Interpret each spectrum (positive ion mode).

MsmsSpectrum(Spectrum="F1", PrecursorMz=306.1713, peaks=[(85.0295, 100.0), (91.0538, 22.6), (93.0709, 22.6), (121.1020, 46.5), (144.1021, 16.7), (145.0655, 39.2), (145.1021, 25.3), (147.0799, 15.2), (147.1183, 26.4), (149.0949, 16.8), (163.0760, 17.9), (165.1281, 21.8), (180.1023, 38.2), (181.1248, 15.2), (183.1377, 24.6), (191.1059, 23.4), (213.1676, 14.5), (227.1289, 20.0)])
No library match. Formula candidates: C17H24NO4+ (67% of fragment height). If C17H24NO4+: peaks explained: 227.1289 C12H19O4+, 180.1023 C10H14NO2+, 165.1281 C11H17O+, 163.0760 C10H11O2+, 147.1183 C11H15+, 145.1021 C11H13+, 145.0655 C10H9O+, 144.1021 C7H14NO2+, 121.1020 C9H13+, 93.0709 C7H9+, 91.0538 C7H7+, 85.0295 C4H5O2+. It comes off at 230 s.

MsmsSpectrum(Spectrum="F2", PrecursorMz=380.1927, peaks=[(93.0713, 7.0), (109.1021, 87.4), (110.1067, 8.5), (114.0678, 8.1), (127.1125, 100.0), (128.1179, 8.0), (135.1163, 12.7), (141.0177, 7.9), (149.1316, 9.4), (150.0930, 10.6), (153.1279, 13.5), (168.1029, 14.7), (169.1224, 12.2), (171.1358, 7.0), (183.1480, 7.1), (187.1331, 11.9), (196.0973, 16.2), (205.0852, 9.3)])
C16H30NO9+; most likely C16H26O9 as [M+NH4]+. No structure assigned. (p = 0.78). It comes off at 237 s.
Peaks:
  93.0713: C7H9+
  109.1021: C8H13+
  127.1125: C8H15O+
  150.0930: C9H12NO+
  153.1279: C10H17O+
  168.1029: C9H14NO2+
  169.1224: C10H17O2+
  187.1331: C10H19O3+
  196.0973: C10H14NO3+

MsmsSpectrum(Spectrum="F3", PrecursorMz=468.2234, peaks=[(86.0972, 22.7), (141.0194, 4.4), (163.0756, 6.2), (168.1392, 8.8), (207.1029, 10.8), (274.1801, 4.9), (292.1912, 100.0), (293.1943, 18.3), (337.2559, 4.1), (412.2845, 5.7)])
C23H34NO9+; most likely C23H33NO9 as [M+H]+. No structure assigned. (p = 0.85). It comes off at 238 s.
Ranked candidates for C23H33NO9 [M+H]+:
  COc1cc(CCCCC(=O)N2CCCCC2)ccc1OC1OC(C(=O)O)C(O)C(O)C1O (in silico), p=0.21
  something else, p=0.79
Peaks:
  86.0972: C5H12N+
  141.0194: C6H5O4+
  163.0756: C10H11O2+
  168.1392: C10H18NO+
  207.1029: C12H15O3+
  274.1801: C17H24NO2+
  292.1912: C17H26NO3+

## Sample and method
Source: Homo sapiens
Mass spectrometer: maXis
Study design: Pregnant participants took a probiotic supplement intended to promote a vaginal microbiome associated with lower risk of spontaneous preterm birth. Vaginal swabs, rectal swabs and urine were collected before and after supplementation and profiled by untargeted LC-MS/MS.
This injection: clinical group: pregnant; material: urine; method: C18 RP-UHPLC, positive, Bruker maXis Impact; treatment: before probiotic supplement
Study: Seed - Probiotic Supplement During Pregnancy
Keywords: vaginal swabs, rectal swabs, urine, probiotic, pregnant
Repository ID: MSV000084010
